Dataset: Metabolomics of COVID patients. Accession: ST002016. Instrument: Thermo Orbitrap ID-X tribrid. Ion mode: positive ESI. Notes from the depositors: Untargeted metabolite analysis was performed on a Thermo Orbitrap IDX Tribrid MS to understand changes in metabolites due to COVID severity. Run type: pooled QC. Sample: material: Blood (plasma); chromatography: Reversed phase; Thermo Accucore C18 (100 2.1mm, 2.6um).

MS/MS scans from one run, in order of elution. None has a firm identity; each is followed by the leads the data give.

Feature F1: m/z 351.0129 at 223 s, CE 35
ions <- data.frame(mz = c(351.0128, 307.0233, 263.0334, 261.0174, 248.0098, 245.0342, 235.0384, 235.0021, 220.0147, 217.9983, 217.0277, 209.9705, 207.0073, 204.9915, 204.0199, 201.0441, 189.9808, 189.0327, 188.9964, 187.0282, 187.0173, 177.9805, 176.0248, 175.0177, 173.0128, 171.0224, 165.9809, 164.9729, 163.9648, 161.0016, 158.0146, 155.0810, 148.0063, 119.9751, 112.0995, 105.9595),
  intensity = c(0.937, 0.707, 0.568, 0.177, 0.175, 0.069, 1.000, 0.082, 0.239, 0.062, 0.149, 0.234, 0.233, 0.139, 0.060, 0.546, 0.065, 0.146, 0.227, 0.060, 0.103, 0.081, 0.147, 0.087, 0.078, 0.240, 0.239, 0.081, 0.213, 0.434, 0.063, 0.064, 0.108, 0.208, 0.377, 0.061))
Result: Precursor loses CO2 to 307.0233. Candidate ion formulas, none certain: C10H11N2O10S+, score 0.31.

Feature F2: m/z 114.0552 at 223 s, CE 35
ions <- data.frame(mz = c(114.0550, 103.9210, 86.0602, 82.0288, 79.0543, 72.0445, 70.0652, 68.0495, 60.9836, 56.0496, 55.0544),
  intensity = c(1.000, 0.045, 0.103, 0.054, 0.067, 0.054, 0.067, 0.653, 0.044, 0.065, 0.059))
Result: Likely formula C5H7NO2 ([M+H]+, ion C5H8NO2+). Confidence 0.72. The spectrum may be mixed.
Peak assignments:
114.0550 C5H8NO2+ precursor
86.0602 C4H8NO+
82.0288 C4H4NO+
72.0445 C3H6NO+
70.0652 C4H8N+
68.0495 C4H6N+
56.0496 C3H6N+
55.0544 C4H7+

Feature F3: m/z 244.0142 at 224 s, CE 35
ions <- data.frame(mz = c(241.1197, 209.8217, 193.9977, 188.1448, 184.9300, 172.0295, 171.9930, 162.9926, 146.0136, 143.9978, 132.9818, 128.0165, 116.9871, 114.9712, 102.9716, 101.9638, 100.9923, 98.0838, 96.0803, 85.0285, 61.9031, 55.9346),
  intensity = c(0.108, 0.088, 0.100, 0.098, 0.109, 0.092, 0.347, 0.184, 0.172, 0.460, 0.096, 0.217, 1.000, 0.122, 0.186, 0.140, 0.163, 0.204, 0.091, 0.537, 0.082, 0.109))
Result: Reads as iron adduct ion (FeC7H12N2O4+). Confidence 0.76.

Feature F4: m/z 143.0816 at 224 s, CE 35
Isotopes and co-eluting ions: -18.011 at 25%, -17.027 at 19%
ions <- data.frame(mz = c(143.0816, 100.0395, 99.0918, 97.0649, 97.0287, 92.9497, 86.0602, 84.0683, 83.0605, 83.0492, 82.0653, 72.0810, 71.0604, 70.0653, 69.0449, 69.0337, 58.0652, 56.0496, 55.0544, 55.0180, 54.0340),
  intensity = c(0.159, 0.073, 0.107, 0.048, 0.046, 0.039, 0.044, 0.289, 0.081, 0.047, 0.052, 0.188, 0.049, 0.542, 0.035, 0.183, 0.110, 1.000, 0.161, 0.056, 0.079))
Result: Tentatively 1,5,6,7,8,8a-hexahydro-[1,3]oxazolo[3,4-a]pyrazin-3-one, O=C1OCC2CNCCN12 or a related isomer (C6H10N2O2, [M+H]+). Confidence 0.52.
Peak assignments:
143.0816 C6H11N2O2+ precursor
100.0395 C4H6NO2+
99.0918 C5H11N2+
97.0287 C5H5O2+
86.0602 C4H8NO+
83.0605 C4H7N2+
83.0492 C5H7O+
82.0653 C5H8N+
72.0810 C4H10N+
71.0604 C3H7N2+
70.0653 C4H8N+
69.0337 C4H5O+
58.0652 C3H8N+
56.0496 C3H6N+
55.0544 C4H7+
55.0180 C3H3O+
54.0340 C3H4N+
Chance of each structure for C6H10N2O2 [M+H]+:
1,5,6,7,8,8a-hexahydro-[1,3]oxazolo[3,4-a]pyrazin-3-one, O=C1OCC2CNCCN12 0.43
other 0.57

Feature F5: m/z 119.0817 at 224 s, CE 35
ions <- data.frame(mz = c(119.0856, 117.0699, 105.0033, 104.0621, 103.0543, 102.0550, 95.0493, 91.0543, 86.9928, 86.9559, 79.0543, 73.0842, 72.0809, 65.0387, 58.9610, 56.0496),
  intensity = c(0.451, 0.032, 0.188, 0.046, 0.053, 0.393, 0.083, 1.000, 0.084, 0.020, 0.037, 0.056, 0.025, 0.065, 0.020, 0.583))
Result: Precursor loses NH3 to 102.0550. Fragments with one fitting formula: 102.0550 C4H8NO2+, 56.0496 C3H6N+. The spectrum may be mixed.

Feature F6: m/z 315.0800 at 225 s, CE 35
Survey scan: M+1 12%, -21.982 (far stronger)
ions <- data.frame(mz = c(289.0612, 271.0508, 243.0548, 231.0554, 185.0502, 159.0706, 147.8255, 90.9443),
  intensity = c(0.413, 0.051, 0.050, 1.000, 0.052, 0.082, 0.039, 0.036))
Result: Ion formula C10H16N2NaO8+; adduct and structure open. A better scan would help confirm this. Much of the strong signal is not assigned to this ion.

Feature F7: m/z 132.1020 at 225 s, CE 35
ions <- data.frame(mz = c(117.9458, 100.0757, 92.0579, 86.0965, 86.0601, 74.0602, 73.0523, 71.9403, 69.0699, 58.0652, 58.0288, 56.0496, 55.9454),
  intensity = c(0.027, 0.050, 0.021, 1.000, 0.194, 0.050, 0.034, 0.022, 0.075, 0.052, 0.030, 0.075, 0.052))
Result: Tentatively Isoleucine, CCC(C)C(N)C(=O)O or a related isomer (C6H13NO2, [M+H]+). Likely class: Carboxylic acids and derivatives. Confidence 0.50. The spectrum may be mixed.
Peak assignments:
100.0757 C5H10NO+
86.0965 C5H12N+
86.0601 C4H8NO+
74.0602 C3H8NO+
69.0699 C5H9+
58.0652 C3H8N+
56.0496 C3H6N+
Chance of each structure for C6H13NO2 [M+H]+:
Isoleucine, CCC(C)C(N)C(=O)O 0.50
Leucine, CC(C)CC(N)C(=O)O 0.09
Norleucine, CCCCC(N)C(=O)O 0.03
other 0.38

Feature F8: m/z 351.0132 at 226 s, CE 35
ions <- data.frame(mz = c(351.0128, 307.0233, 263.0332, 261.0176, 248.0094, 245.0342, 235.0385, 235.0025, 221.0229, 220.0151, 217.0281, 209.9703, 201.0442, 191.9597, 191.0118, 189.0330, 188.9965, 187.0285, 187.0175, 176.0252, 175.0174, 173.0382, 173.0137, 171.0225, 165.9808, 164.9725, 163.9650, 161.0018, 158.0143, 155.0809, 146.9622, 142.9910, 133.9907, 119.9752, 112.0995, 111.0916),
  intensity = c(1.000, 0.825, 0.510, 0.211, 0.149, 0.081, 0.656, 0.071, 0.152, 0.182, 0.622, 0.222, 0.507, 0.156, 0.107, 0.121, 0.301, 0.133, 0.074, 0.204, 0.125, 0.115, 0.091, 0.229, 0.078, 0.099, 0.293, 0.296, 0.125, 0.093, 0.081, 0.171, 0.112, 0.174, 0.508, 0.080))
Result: Precursor loses CO2 to 307.0233. Fragments with one fitting formula: 111.0916 C6H11N2+. Candidate ion formulas, none certain: C10H11N2O10S+, score 0.19.

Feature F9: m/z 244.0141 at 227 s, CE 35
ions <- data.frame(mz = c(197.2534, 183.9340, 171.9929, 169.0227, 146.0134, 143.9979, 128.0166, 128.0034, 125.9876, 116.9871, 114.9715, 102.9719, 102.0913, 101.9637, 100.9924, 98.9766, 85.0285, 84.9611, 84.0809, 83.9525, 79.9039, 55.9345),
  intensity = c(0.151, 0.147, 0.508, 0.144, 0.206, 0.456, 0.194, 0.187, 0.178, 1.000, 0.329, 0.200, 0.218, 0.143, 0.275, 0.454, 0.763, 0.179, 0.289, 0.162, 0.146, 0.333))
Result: Reads as iron adduct ion (FeC7H12N2O4+). Confidence 0.71.

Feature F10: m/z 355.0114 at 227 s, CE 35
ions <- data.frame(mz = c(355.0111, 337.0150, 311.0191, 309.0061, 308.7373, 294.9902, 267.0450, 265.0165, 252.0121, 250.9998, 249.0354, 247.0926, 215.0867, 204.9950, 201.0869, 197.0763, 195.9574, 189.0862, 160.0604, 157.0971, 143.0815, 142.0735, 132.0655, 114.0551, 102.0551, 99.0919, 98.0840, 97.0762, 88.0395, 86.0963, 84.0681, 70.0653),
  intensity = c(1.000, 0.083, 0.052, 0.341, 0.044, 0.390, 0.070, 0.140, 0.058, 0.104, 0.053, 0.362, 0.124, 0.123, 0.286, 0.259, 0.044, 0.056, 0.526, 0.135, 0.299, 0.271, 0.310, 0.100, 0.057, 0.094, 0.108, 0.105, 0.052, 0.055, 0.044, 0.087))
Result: Precursor loses CH2O2 to 309.0061, C2H4O2 to 294.9902. Fragments with one fitting formula: 143.0815 C6H11N2O2+, 132.0655 C5H10NO3+, 114.0551 C5H8NO2+, 102.0551 C4H8NO2+, 99.0919 C5H11N2+, 97.0762 C5H9N2+, 88.0395 C3H6NO2+, 86.0963 C5H12N+, 70.0653 C4H8N+. Commonly read as 70.0653 (proline immonium), though other structures fit.

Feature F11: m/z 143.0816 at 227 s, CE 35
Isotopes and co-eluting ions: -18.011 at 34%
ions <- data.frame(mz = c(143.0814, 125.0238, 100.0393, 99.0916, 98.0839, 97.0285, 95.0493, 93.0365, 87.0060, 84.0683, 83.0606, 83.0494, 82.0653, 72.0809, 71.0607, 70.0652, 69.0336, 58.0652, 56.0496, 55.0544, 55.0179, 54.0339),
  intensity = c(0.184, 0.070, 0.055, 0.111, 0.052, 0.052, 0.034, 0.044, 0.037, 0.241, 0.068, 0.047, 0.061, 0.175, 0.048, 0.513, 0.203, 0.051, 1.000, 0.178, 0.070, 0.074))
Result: Tentatively 1,5,6,7,8,8a-hexahydro-[1,3]oxazolo[3,4-a]pyrazin-3-one, O=C1OCC2CNCCN12 or a related isomer (C6H10N2O2, [M+H]+). Confidence 0.52.
Peak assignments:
143.0814 C6H11N2O2+ precursor
100.0393 C4H6NO2+
99.0916 C5H11N2+
97.0285 C5H5O2+
83.0606 C4H7N2+
83.0494 C5H7O+
82.0653 C5H8N+
72.0809 C4H10N+
71.0607 C3H7N2+
70.0652 C4H8N+
69.0336 C4H5O+
58.0652 C3H8N+
56.0496 C3H6N+
55.0544 C4H7+
55.0179 C3H3O+
54.0339 C3H4N+
Chance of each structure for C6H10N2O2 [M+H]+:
1,5,6,7,8,8a-hexahydro-[1,3]oxazolo[3,4-a]pyrazin-3-one, O=C1OCC2CNCCN12 0.42
other 0.58

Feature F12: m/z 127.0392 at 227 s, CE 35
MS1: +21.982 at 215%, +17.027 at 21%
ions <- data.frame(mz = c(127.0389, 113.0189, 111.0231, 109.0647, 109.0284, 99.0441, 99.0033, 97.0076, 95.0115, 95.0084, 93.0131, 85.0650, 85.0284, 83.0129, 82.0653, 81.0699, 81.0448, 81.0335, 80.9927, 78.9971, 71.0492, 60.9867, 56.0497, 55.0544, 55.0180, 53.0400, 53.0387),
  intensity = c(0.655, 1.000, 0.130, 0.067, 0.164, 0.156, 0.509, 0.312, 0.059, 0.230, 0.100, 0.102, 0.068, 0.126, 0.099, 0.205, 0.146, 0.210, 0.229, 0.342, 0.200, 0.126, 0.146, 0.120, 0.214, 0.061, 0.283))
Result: Ion formula probably C6H7O3+. Much of the strong signal is not assigned to this ion.

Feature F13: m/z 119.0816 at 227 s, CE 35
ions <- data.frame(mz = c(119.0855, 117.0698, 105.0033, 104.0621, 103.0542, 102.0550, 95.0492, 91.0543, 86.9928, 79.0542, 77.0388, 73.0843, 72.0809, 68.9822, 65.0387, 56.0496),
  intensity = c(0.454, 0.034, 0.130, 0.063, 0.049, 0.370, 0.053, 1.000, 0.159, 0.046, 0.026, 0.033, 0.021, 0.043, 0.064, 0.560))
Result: Likely formula C4H10N2O2 ([M+H]+, ion C4H11N2O2+). The spectrum may be mixed.

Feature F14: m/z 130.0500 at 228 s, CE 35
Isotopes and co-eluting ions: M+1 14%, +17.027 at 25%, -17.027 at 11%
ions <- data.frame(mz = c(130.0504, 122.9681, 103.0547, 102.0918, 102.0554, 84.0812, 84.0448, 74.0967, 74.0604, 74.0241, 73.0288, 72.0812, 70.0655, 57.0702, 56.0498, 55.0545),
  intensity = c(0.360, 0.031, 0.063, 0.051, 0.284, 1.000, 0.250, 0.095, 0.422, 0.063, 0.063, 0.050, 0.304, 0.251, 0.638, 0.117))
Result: Ion formula C5H8NO3+; adduct and structure open. Confidence 0.95.
Peak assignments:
130.0504 C5H8NO3+ precursor
102.0554 C4H8NO2+
84.0448 C4H6NO+
74.0604 C3H8NO+
74.0241 C2H4NO2+
73.0288 C3H5O2+
56.0498 C3H6N+
55.0545 C4H7+

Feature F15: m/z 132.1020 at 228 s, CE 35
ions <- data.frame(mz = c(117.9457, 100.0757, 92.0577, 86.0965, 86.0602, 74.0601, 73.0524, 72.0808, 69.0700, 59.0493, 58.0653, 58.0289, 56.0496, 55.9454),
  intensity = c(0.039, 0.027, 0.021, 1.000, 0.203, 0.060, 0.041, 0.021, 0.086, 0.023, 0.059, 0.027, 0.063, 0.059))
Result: Tentatively Isoleucine, CCC(C)C(N)C(=O)O or a related isomer (C6H13NO2, [M+H]+). Likely class: Carboxylic acids and derivatives. Confidence 0.50. The spectrum may be mixed.
Peak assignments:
86.0965 C5H12N+
86.0602 C4H8NO+
74.0601 C3H8NO+
69.0700 C5H9+
58.0653 C3H8N+
56.0496 C3H6N+
Chance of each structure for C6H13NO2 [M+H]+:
Isoleucine, CCC(C)C(N)C(=O)O 0.50
Leucine, CC(C)CC(N)C(=O)O 0.09
Norleucine, CCCCC(N)C(=O)O 0.03
other 0.38

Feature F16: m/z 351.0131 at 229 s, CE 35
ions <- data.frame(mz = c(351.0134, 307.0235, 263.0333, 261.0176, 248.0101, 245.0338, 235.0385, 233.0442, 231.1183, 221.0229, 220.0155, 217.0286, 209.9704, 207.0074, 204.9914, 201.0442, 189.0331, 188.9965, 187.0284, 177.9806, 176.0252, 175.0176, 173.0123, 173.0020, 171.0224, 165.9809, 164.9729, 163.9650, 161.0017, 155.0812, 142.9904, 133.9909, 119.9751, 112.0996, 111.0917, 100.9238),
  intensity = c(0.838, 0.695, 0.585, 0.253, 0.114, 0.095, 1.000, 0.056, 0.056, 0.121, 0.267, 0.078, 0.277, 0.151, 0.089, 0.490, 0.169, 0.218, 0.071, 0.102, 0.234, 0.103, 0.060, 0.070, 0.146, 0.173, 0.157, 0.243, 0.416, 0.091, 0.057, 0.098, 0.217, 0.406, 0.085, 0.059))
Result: Precursor loses CO2 to 307.0235. Fragments with one fitting formula: 111.0917 C6H11N2+. Candidate ion formulas, none certain: C10H11N2O10S+, score 0.29.
